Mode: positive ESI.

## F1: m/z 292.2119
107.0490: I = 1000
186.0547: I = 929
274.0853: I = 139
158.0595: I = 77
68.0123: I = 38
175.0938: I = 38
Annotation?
Ion formula probably C14H30NO5+. This ion alone may not settle the call. Elutes at 3.7 min.

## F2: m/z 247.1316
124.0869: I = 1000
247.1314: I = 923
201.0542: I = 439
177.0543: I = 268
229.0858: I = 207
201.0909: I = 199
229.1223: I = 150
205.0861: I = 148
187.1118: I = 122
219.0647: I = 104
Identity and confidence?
Losses from the precursor: C2H6O to 201.0909. By mass alone: 124.0869 C6H10N3+. Formula: undetermined. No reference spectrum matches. Elutes at 3.7 min.

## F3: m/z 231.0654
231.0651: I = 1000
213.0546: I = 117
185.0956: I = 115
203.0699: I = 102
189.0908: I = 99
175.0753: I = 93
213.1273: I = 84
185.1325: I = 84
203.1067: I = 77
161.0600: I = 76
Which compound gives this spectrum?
C13H11O4+; most likely C13H10O4 as [M+H]+. No structure assigned. Elutes at 3.7 min.

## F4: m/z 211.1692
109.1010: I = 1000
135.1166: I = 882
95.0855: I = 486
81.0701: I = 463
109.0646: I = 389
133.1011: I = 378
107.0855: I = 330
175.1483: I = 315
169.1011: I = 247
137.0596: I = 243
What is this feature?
C13H23O2+; most likely C13H22O2 as [M+H]+. No structure assigned. Elutes at 3.8 min.
Peak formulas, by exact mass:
  81.0701: C6H9+ (loss of C7H14O2)
  95.0855: C7H11+ (loss of C6H12O2)
  107.0855: C8H11+ (loss of C5H12O2)
  109.0646: C7H9O+ (loss of C6H14O)
  109.1010: C8H13+ (loss of C5H10O2)
  135.1166: C10H15+ (loss of C3H8O2)
  175.1483: C13H19+ (loss of 2 H2O)

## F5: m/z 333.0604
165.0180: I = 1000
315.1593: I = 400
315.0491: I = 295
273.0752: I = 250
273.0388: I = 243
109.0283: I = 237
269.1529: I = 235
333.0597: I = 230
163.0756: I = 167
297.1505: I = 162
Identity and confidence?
Ion formula C16H13O8+; adduct and structure open. Elutes at 3.9 min.

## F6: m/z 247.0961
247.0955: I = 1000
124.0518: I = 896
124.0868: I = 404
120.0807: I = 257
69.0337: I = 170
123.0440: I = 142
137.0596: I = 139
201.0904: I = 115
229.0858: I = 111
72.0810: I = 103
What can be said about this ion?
Possibly a dimer of the ion at 124.0518. Losses from the precursor: H2O to 229.0858, CH2O2 to 201.0904. By mass alone: 137.0596 C8H9O2+, 124.0868 C6H10N3+, 123.0440 C7H7O2+, 72.0810 C4H10N+, 69.0337 C4H5O+. Formula: undetermined. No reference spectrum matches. Elutes at 3.9 min.

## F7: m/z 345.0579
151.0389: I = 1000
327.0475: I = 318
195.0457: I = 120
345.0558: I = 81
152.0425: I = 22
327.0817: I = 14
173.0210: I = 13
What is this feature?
Losses from the precursor: H2O to 327.0475. Formula: undetermined. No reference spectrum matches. Elutes at 3.9 min.

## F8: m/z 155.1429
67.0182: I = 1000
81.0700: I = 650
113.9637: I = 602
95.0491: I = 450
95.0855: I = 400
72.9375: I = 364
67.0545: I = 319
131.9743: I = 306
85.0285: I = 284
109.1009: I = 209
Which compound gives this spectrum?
C10H19O+; most likely C10H18O as [M+H]+. No structure assigned. Elutes at 4.0 min.

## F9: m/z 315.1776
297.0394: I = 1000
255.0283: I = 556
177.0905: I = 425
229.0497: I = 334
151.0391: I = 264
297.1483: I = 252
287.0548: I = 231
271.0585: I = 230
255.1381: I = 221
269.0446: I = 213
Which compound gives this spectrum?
Formula: undetermined. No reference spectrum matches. Elutes at 4.0 min.

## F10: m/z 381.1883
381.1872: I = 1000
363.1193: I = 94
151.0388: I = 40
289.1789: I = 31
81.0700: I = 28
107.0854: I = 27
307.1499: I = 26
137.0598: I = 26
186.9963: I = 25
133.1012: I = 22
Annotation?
By mass alone: 137.0598 C8H9O2+, 107.0854 C8H11+, 81.0700 C6H9+. Formula: undetermined. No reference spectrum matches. Elutes at 4.0 min.

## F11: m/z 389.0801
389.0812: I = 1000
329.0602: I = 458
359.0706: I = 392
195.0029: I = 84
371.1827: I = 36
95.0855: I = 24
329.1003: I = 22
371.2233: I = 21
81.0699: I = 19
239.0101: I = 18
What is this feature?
Losses from the precursor: CH2O to 359.0706. By mass alone: 95.0855 C7H11+. Formula: undetermined. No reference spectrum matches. Elutes at 4.0 min.

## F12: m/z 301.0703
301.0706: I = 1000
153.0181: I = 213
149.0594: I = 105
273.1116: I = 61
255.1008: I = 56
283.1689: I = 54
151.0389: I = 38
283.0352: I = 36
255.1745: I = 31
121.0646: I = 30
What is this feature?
Ion formula C16H13O6+; adduct and structure open. Elutes at 4.0 min.

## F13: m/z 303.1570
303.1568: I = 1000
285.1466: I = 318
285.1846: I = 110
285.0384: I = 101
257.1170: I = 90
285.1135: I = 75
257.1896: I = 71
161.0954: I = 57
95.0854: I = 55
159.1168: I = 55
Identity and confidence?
Ion formula probably C16H24NaO4+. Elutes at 4.0 min.
Peak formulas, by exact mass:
  95.0854: C7H11+
  159.1168: C12H15+ (loss of C4H9NaO4)
  161.0954: C11H13O+ (loss of C5H11NaO3)
  285.1466: C16H22NaO3+ (loss of H2O)
  303.1568: C16H24NaO4+ precursor

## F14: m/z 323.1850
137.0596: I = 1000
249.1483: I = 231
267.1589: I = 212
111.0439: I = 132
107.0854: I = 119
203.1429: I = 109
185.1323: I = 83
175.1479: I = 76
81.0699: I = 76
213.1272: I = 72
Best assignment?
C18H27O5+; most likely C18H26O5 as [M+H]+. No structure assigned. Elutes at 4.1 min.
Peak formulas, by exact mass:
  81.0699: C6H9+
  107.0854: C8H11+
  111.0439: C6H7O2+
  137.0596: C8H9O2+ (loss of C10H18O3)
  175.1479: C13H19+ (loss of C5H8O5)
  185.1323: C14H17+ (loss of C4H10O5)
  203.1429: C14H19O+ (loss of C4H8O4)
  213.1272: C15H17O+ (loss of C3H10O4)
  249.1483: C15H21O3+ (loss of C3H6O2)
  267.1589: C15H23O4+ (loss of C3H4O)

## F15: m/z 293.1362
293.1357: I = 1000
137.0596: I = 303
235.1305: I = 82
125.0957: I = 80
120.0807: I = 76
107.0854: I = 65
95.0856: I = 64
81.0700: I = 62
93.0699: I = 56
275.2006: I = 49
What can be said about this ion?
By mass alone: 137.0596 C8H9O2+, 125.0957 C8H13O+, 120.0807 C8H10N+, 107.0854 C8H11+, 95.0856 C7H11+, 93.0699 C7H9+, 81.0700 C6H9+. Possible markers: 120.0807 (phenylalanine immonium). Formula: undetermined. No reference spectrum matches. Elutes at 4.1 min.

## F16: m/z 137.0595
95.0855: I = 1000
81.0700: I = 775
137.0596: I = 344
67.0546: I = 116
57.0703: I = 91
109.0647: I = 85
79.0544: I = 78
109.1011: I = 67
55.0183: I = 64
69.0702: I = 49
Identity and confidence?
Ion formula C8H9O2+; adduct and structure open. Elutes at 4.1 min.

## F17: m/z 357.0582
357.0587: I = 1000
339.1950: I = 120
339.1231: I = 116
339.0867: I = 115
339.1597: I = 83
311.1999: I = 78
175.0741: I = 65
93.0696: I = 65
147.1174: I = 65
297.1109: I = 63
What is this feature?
Ion formula probably C16H14NaO8+. This ion alone may not settle the call. Elutes at 4.1 min.

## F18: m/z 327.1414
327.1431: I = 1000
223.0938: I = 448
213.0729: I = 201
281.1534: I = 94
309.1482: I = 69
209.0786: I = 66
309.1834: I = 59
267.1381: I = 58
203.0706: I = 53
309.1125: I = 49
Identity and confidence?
Ion formula probably C14H24NaO7+. Elutes at 4.2 min.
Candidates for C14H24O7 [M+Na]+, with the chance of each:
  [4-propanoyloxy-3-(propanoyloxymethoxy)butyl] propanoate, CCC(=O)OCCC(COC(=O)CC)OCOC(=O)CC, p=0.22
  diethyl 2-(diethoxymethyl)-3-formylbutanedioate, CCOC(=O)C(C=O)C(C(=O)OCC)C(OCC)OCC, p=0.06
  none of these, p=0.72
Peak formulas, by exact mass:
  203.0706: C12H11O3+ (loss of C2H13NaO4)
  209.0786: C9H14NaO4+ (loss of C5H10O3)
  213.0729: C8H14NaO5+ (loss of C6H10O2)
  223.0938: C10H16NaO4+ (loss of C4H8O3)
  327.1431: C14H24NaO7+ precursor

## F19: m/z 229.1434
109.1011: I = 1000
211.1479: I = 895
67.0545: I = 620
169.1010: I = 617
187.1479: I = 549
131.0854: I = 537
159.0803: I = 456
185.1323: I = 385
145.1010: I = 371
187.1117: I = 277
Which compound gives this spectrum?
Ion formula probably C12H21O4+. Elutes at 4.2 min.
Candidates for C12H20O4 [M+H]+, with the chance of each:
  [(E)-6-acetyloxy-2,5-dimethylhex-4-enyl] acetate, CC(=O)OCC(C)=CCC(C)COC(C)=O, p=0.14
  1,10-dimethyl ester-2-decenedioic acid, COC(=O)C=CCCCCCCC(=O)OC, p=0.04
  none of these, p=0.82
Peak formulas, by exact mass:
  67.0545: C5H7+ (loss of C7H14O4)
  109.1011: C8H13+ (loss of C4H8O4)
  131.0854: C10H11+ (loss of C2H10O4)
  145.1010: C11H13+ (loss of CH8O4)
  159.0803: C11H11O+ (loss of CH10O3)

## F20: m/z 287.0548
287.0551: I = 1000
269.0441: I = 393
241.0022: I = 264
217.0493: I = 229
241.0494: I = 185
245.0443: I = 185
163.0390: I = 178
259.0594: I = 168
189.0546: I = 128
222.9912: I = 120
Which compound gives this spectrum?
Ion formula C15H11O6+; adduct and structure open. Elutes at 4.3 min.

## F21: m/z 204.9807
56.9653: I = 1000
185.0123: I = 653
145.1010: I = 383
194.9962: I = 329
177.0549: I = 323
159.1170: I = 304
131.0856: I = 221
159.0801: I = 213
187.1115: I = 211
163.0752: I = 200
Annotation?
Reads as calcium adduct ion (CaC8H5O4+). Elutes at 4.3 min.

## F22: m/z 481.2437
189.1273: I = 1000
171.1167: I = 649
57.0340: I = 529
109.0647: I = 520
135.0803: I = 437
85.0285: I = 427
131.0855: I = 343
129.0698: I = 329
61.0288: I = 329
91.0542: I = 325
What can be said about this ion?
Ion formula probably C25H37O9+. Elutes at 4.3 min.
Peak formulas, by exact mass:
  57.0340: C3H5O+
  61.0288: C2H5O2+
  85.0285: C4H5O2+
  91.0542: C7H7+
  109.0647: C7H9O+
  129.0698: C10H9+
  131.0855: C10H11+
  135.0803: C9H11O+
  171.1167: C13H15+
  189.1273: C13H17O+

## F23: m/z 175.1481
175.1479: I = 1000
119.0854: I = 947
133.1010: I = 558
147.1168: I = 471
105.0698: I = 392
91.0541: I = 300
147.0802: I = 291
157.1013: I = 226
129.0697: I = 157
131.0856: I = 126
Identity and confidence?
Ion formula C13H19+; adduct and structure open. This scan alone may not settle the call. Elutes at 4.4 min.
Peak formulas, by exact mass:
  91.0541: C7H7+ (loss of C6H12)
  105.0698: C8H9+ (loss of C5H10)
  119.0854: C9H11+ (loss of C4H8)
  131.0856: C10H11+ (loss of C3H8)
  147.1168: C11H15+ (loss of C2H4)
  175.1479: C13H19+ precursor

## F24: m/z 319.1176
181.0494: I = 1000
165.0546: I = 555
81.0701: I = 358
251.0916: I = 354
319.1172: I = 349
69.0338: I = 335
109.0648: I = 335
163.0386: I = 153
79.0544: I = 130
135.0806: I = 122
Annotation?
[M+H]+ of C17H18O6, probably Dechlorogriseofulvin, COC1=CC(=O)CC(C)C12Oc1cc(OC)cc(OC)c1C2=O. Elutes at 4.4 min.
Candidates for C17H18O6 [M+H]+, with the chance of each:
  Dechlorogriseofulvin, COC1=CC(=O)CC(C)C12Oc1cc(OC)cc(OC)c1C2=O, p=0.79
  COC1=CC(=O)C2(Oc3cc(OC)cc(OC)c3C2=O)C(C)C1, p=0.12
  none of these, p=0.09
Peak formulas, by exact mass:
  69.0338: C4H5O+
  79.0544: C6H7+
  81.0701: C6H9+
  109.0648: C7H9O+
  135.0806: C9H11O+ (loss of C8H8O5)
  163.0386: C9H7O3+ (loss of C8H12O3)
  165.0546: C9H9O3+ (loss of C8H10O3)
  181.0494: C9H9O4+ (loss of C8H10O2)
  251.0916: C13H15O5+ (loss of C4H4O)
  319.1172: C17H19O6+ precursor

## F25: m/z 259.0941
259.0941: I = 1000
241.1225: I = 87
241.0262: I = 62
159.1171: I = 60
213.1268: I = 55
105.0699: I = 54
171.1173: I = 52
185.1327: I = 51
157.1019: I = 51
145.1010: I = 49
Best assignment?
By mass alone: 159.1171 C12H15+, 145.1010 C11H13+, 105.0699 C8H9+. Formula: undetermined. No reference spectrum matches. Elutes at 4.4 min.

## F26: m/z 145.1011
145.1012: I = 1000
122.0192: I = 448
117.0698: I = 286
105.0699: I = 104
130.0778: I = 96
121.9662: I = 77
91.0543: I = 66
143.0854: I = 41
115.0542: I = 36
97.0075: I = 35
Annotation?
Ion formula C11H13+; adduct and structure open. Possibly formed in the source. Elutes at 4.5 min.
Peak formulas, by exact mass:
  91.0543: C7H7+ (loss of C4H6)
  105.0699: C8H9+ (loss of C3H4)
  115.0542: C9H7+ (loss of C2H6)
  117.0698: C9H9+ (loss of C2H4)
  130.0778: C10H10+•
  145.1012: C11H13+ precursor

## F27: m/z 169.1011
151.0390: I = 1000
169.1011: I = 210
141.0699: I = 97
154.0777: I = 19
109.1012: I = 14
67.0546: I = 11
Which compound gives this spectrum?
Ion formula C13H13+; adduct and structure open. This scan alone may not settle the call. Some main peaks are unassigned, so the spectrum may be mixed. Elutes at 4.5 min.

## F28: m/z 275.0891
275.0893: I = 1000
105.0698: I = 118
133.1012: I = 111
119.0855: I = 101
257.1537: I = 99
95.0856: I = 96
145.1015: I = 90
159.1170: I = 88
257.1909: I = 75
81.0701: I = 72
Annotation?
C13H16NaO5+; most likely C13H16O5 as [M+Na]+. No structure assigned. Elutes at 4.5 min.
Peak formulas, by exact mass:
  81.0701: C6H9+ (loss of C7H7NaO5)
  95.0856: C7H11+ (loss of C6H5NaO5)
  105.0698: C8H9+ (loss of C5H7NaO5)
  119.0855: C9H11+ (loss of C4H5NaO5)
  145.1015: C11H13+ (loss of C2H3NaO5)
  275.0893: C13H16NaO5+ precursor

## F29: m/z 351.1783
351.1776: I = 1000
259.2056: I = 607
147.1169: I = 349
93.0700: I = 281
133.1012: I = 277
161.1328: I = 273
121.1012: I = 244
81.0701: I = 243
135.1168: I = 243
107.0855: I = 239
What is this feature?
Ion formula probably C17H28NaO6+. This ion alone may not settle the call. Elutes at 4.5 min.
Peak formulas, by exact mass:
  81.0701: C6H9+
  93.0700: C7H9+
  107.0855: C8H11+
  135.1168: C10H15+
  147.1169: C11H15+
  161.1328: C12H17+ (loss of C5H11NaO6)
  351.1776: C17H28NaO6+ precursor

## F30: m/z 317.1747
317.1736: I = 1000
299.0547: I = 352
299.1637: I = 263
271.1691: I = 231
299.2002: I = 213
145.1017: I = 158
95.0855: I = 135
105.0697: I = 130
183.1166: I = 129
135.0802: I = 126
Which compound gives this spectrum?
Ion formula C19H25O4+; adduct and structure open. Elutes at 4.6 min.
Peak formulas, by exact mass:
  95.0855: C7H11+
  105.0697: C8H9+
  135.0802: C9H11O+ (loss of C10H14O3)
  145.1017: C11H13+ (loss of C8H12O4)
  183.1166: C14H15+ (loss of C5H10O4)
  271.1691: C18H23O2+ (loss of CH2O2)
  299.1637: C19H23O3+ (loss of H2O)
  317.1736: C19H25O4+ precursor

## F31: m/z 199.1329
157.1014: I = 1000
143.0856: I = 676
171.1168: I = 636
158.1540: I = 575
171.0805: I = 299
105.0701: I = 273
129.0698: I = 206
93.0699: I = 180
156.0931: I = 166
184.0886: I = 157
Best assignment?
Ion formula C11H19O3+; adduct and structure open. This scan alone may not settle the call. Elutes at 4.6 min.

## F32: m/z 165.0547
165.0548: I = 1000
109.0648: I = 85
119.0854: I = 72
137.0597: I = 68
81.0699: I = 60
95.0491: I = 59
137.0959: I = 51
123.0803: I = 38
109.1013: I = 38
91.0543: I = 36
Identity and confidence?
Ion formula probably C9H9O3+. Possibly formed in the source. Elutes at 4.7 min.
Peak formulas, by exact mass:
  81.0699: C6H9+ (loss of C3O3)
  91.0543: C7H7+ (loss of C2H2O3)
  95.0491: C6H7O+ (loss of C3H2O2)
  109.0648: C7H9O+ (loss of C2O2)
  137.0597: C8H9O2+ (loss of CO)
  165.0548: C9H9O3+ precursor

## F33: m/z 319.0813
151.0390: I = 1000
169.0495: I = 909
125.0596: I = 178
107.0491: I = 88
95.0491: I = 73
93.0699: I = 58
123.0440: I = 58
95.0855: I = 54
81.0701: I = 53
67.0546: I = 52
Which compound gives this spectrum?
Likely Lecanoric Acid, Cc1cc(OC(=O)c2c(C)cc(O)cc2O)cc(O)c1C(=O)O or a close isomer (C16H14O7, [M+H]+). Elutes at 4.7 min.
Candidates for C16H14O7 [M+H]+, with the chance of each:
  Lecanoric Acid, Cc1cc(OC(=O)c2c(C)cc(O)cc2O)cc(O)c1C(=O)O, p=0.44
  Cc1cc(O)cc(O)c1C(=O)Oc1cc(O)cc(C)c1C(=O)O, p=0.04
  none of these, p=0.52
Peak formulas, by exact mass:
  67.0546: C5H7+
  81.0701: C6H9+
  93.0699: C7H9+
  95.0491: C6H7O+
  107.0491: C7H7O+
  123.0440: C7H7O2+ (loss of C9H8O5)
  125.0596: C7H9O2+ (loss of C9H6O5)
  151.0390: C8H7O3+ (loss of C8H8O4)
  169.0495: C8H9O4+ (loss of C8H6O3)

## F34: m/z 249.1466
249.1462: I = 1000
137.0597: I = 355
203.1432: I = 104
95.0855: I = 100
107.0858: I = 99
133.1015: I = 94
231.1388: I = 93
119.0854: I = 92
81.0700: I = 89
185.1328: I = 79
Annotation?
Ion formula probably C13H22NaO3+. This ion alone may not settle the call. Elutes at 4.8 min.
Peak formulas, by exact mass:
  81.0700: C6H9+ (loss of C7H13NaO3)
  95.0855: C7H11+ (loss of C6H11NaO3)
  107.0858: C8H11+ (loss of C5H11NaO3)
  119.0854: C9H11+ (loss of C4H11NaO3)
  137.0597: C8H9O2+ (loss of C5H13NaO)
  249.1462: C13H22NaO3+ precursor

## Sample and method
Source given for the study: environmental samples
Instrument: Q Exactive
Study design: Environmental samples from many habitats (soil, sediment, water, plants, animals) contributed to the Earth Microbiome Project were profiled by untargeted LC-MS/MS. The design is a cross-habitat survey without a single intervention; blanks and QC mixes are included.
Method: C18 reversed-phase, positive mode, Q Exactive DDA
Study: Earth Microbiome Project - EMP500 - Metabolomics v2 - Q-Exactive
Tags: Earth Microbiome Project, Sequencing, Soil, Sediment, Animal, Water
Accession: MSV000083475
